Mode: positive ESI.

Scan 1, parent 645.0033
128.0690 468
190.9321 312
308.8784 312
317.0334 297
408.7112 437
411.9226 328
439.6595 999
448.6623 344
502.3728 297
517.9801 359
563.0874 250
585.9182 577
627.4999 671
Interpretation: Likely inorganic or metal-containing ion. Elutes at 59 s.

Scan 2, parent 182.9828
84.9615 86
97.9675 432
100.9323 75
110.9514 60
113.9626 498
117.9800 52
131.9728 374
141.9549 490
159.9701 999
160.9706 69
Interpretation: Likely inorganic or metal-containing ion. Elutes at 66 s.

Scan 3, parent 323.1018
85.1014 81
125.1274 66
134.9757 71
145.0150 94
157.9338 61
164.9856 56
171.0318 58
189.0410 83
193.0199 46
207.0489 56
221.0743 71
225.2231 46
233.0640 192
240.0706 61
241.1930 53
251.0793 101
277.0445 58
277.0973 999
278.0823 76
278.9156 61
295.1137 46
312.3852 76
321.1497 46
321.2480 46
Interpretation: Tentative composition C18H15N2O4+. A better scan would help confirm this. Elutes at 113 s.
Peak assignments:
278.0823 = C17H12NO3+ (loss of CH3NO)
277.0973 = C17H13N2O2+ (loss of CH2O2)

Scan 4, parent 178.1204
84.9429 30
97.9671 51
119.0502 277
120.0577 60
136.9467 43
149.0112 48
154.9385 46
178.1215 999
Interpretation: Tentative composition C11H16NO+. Elutes at 118 s.

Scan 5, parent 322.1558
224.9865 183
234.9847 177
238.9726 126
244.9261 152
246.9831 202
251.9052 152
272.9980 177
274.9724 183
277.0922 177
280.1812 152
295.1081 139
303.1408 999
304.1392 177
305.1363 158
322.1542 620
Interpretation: Tentative composition C19H20N3O2+. A better scan would help confirm this. Elutes at 123 s.

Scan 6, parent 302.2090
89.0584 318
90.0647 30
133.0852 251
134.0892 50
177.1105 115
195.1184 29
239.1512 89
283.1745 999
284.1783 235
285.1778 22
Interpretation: Tentative composition C14H28N3O4+. A better scan would help confirm this. Some main peaks are unassigned, so the spectrum may be mixed. Elutes at 131 s.

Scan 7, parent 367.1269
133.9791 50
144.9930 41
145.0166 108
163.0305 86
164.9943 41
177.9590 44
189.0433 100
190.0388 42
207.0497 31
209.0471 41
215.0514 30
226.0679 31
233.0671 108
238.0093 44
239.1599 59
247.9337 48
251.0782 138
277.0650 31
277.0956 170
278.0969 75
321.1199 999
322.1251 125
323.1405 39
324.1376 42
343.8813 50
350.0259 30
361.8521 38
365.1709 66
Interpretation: Tentative composition C20H19N2O5+. A better scan would help confirm this. Elutes at 132 s.

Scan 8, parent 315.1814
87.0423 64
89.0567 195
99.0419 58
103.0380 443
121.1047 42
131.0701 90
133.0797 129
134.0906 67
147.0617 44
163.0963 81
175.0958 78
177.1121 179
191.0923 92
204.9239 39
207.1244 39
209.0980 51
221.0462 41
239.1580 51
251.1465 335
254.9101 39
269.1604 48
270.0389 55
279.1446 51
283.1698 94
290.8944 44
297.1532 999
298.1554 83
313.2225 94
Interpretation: Probably not a sample metabolite as such: magnesium adduct ion, MgC15H31O3S+. Elutes at 132 s.

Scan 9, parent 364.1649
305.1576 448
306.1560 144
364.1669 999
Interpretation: Tentative composition C21H22N3O3+. A better scan would help confirm this. Elutes at 143 s.

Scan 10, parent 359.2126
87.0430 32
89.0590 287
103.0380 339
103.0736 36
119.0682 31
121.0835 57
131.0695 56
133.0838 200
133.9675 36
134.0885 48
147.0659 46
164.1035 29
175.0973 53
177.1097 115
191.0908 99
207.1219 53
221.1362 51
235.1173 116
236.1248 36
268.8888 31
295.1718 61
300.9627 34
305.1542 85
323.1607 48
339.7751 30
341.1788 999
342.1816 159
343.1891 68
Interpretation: Probably not a sample metabolite as such: magnesium adduct ion, MgC17H35O4S+. Elutes at 143 s.

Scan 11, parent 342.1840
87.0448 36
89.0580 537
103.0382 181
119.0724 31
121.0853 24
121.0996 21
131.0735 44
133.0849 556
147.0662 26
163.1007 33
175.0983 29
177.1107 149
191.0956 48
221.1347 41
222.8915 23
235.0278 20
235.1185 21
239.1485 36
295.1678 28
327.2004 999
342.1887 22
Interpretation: Probably not a sample metabolite as such: magnesium adduct ion, MgC18H28N3S+. Elutes at 143 s.

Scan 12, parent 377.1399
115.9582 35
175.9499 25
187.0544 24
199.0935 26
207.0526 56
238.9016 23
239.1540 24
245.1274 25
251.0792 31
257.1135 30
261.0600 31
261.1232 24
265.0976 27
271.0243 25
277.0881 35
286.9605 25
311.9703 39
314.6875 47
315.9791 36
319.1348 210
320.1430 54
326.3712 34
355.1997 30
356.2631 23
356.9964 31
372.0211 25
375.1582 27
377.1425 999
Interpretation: Tentative composition C14H26NaO10+. A better scan would help confirm this. Elutes at 144 s.

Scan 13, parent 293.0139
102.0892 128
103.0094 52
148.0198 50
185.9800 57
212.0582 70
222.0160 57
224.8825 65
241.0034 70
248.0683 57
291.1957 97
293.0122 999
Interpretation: Tentative composition C9H10N4NaO2S2+. A better scan would help confirm this. Elutes at 151 s.

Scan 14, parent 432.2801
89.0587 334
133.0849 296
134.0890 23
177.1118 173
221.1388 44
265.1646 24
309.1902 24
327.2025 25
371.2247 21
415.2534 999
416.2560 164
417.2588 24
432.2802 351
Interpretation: Likely Nonaethylene glycol, OCCOCCOCCOCCOCCOCCOCCOCCOCCO (C18H38O10, [M+NH4]+). Elutes at 158 s.
Structure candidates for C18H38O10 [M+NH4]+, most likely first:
87% Nonaethylene glycol, OCCOCCOCCOCCOCCOCCOCCOCCOCCO
13% none of these
Peak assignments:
432.2802 = precursor
415.2534 = C18H39O10+ (loss of NH3)
221.1388 = C10H21O5+ (*CCOCCOCCOCCOCCO)
177.1118 = C8H17O4+ (*CCOCCOCCOCCO)
133.0849 = C6H13O3+ (*CCOCCOCCO)
89.0587 = C4H9O2+ (*CCOCCO)

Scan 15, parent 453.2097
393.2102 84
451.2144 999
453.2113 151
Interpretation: Composition C18H38KO10+; not identified further. This ion alone may not settle the call. Some main peaks are unassigned, so the spectrum may be mixed. Elutes at 159 s.

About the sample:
Species: Homo sapiens
Acquired on: maXis impact HD
Sample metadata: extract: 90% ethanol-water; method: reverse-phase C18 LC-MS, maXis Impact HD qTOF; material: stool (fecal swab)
Title: American Gut Phase 1 - Metabolomics
MassIVE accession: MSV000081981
